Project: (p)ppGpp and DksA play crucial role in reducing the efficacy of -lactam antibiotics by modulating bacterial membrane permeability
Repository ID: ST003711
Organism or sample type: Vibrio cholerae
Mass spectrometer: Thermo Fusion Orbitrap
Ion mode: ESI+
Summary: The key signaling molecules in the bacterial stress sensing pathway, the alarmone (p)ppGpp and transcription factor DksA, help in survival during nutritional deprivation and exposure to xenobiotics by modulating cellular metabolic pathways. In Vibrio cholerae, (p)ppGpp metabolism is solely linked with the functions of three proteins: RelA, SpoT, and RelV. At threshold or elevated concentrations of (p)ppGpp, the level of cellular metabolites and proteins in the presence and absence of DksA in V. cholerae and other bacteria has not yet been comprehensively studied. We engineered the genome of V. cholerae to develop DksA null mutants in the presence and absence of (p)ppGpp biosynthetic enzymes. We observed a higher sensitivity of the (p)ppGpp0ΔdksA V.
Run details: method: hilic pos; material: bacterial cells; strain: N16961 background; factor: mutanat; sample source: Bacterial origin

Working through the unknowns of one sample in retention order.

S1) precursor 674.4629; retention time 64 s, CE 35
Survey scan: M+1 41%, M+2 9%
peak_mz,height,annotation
267.124,1000,C14H19O5+
323.187,969,C18H27O5+
527.302,607,
471.240,414,
489.251,408,C27H37O8+ (loss of C12H27N)
415.177,407,
163.112,389,C11H15O+
545.313,317,C31H45O8+ (loss of C8H19N)
433.188,305,C23H29O8+
107.050,210,C7H7O+ hydroxybenzyl
Likely CC(C)(C)c1cc(CCC(=O)OCC(CO)(CO)COC(=O)CCc2cc(C(C)(C)C)c(O)c(C(C)(C)C)c2)cc(C(C)(C)C)c1O (C39H60O8, [M+NH4]+). Class: Benzene and substituted derivatives.
Ranked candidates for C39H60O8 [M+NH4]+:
CC(C)(C)c1cc(CCC(=O)OCC(CO)(CO)COC(=O)CCc2cc(C(C)(C)C)c(O)c(C(C)(C)C)c2)cc(C(C)(C)C)c1O (0.77)
something else (0.23)

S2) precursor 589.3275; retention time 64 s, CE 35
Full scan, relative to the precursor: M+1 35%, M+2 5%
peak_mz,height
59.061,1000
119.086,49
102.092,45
Candidate ion formulas, none certain: C35H45N2O6+ 0.56. If C35H45N2O6+: assigned ions: 119.086 C9H11+, 102.092 C5H12NO+, 59.061 C2H7N2+. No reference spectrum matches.

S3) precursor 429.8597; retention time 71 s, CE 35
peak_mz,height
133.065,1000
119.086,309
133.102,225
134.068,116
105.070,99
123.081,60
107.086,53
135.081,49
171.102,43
No formula scored well. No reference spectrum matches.

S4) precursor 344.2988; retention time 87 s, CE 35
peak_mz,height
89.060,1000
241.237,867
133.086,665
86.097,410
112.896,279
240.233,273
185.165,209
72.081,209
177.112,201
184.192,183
The ion is C19H39N2O3+. Class: Carboxylic acids and derivatives. The selected precursor is its M+1 isotope peak. The spectrum may be mixed.

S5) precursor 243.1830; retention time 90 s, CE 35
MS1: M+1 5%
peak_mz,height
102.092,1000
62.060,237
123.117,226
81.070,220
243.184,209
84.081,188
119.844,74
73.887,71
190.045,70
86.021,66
No formula scored well. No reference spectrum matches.

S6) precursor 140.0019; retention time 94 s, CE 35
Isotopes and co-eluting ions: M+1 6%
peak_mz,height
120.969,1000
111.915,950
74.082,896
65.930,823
Reads as inorganic or metal-containing ion.

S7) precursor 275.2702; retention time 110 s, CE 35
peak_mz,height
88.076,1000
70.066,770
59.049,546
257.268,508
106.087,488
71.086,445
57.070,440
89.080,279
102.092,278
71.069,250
Candidate ion formulas, none certain: C15H35N2O2+ 0.13. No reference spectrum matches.

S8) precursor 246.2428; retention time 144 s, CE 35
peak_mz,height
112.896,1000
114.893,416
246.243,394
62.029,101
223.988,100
Best ion formula, uncertain: C14H32NO2+. Some main peaks are unassigned, so the spectrum may be mixed. The spectrum may be mixed.

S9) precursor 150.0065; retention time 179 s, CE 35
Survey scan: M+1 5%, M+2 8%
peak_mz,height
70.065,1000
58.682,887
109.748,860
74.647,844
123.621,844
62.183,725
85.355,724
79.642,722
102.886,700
The ion is C4H5KN3O+. Another ion of the same compound would help confirm this. Some main peaks are unassigned, so the spectrum may be mixed.

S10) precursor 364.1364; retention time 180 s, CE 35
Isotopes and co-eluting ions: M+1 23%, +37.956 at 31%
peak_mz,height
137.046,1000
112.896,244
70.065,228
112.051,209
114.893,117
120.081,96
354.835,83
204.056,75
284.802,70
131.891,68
No formula scored well. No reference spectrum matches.

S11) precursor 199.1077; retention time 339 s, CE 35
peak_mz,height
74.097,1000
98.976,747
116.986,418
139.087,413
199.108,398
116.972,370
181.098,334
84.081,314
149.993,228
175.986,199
Best ion formula, uncertain: C9H15N2O3+. The spectrum may be mixed.

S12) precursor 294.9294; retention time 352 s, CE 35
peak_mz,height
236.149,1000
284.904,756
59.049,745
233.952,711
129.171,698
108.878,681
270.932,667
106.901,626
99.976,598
Reads as inorganic or metal-containing ion.

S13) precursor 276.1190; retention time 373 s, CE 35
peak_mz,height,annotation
59.050,1000,C3H7O+
57.070,452,C4H9+
71.086,377,C5H11+
85.102,311,C6H13+ (loss of C4H5N3O6)
84.045,222,C4H6NO+ (loss of C6H12N2O5)
70.066,106,C4H8N+
130.050,78,C5H8NO3+ (loss of C5H10N2O3)
60.053,66,
98.985,63,
101.060,55,C5H9O2+ (loss of C5H9N3O4)
Tentatively H-glu-ser-oh, NC(CCC(=O)O)C(=O)NC(CO)C(=O)O or a related isomer (C8H14N2O6, [M+CH3CN+H]+). Class: Carboxylic acids and derivatives. Another ion of the same compound would help confirm this. The spectrum may be mixed.

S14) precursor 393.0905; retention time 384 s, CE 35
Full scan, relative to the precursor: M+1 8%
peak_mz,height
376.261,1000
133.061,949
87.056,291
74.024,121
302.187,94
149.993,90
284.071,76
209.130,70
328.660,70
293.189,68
No formula scored well. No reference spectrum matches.

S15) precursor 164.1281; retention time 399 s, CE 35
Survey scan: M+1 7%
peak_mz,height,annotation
164.129,1000,C7H18NO3+ (precursor)
58.065,549,C3H8N+ (loss of C4H10O3)
102.092,391,C5H12NO+ (loss of C2H6O2)
120.102,259,C5H14NO2+ (loss of C2H4O)
88.076,221,C4H10NO+ (loss of C3H8O2)
97.058,151,
93.884,148,
120.094,134,
64.957,125,
77.100,123,
Likely tris(2-hydroxyethyl)-methylazanium, C[N+](CCO)(CCO)CCO (C7H18NO3, [M]+). Class: Organonitrogen compounds.
Ranked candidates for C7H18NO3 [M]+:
tris(2-hydroxyethyl)-methylazanium, C[N+](CCO)(CCO)CCO (0.72)
something else (0.28)

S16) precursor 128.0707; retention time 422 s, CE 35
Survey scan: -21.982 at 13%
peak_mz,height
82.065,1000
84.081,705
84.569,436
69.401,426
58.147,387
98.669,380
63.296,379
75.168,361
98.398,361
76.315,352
The ion is C6H10NO2+. Possibly formed in the source. Some main peaks are unassigned, so the spectrum may be mixed.

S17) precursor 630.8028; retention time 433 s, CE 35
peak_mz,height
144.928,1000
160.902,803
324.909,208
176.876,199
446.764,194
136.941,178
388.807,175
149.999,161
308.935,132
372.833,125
Reads as inorganic or metal-containing ion. The spectrum may be mixed.

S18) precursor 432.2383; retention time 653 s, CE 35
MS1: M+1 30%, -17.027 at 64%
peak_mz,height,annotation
119.086,1000,C9H11+
135.081,501,C9H11O+
176.876,303,
107.086,217,C8H11+
402.906,159,
375.159,146,
348.376,141,
235.785,140,
263.106,136,
112.896,136,
Best ion formula, uncertain: C24H34NO6+.

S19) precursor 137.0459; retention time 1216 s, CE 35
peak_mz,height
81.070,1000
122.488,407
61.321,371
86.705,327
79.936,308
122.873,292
Best ion formula, uncertain: C5H5N4O+. Some main peaks are unassigned, so the spectrum may be mixed. The spectrum may be mixed.

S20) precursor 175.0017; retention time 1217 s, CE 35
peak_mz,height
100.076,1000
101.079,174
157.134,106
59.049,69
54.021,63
No formula scored well. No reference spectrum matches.

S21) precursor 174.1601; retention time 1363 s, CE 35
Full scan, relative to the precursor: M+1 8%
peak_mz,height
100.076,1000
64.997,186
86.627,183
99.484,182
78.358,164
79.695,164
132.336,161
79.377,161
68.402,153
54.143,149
The ion is C8H20N3O+. This scan alone may not settle the call. Some main peaks are unassigned, so the spectrum may be mixed.
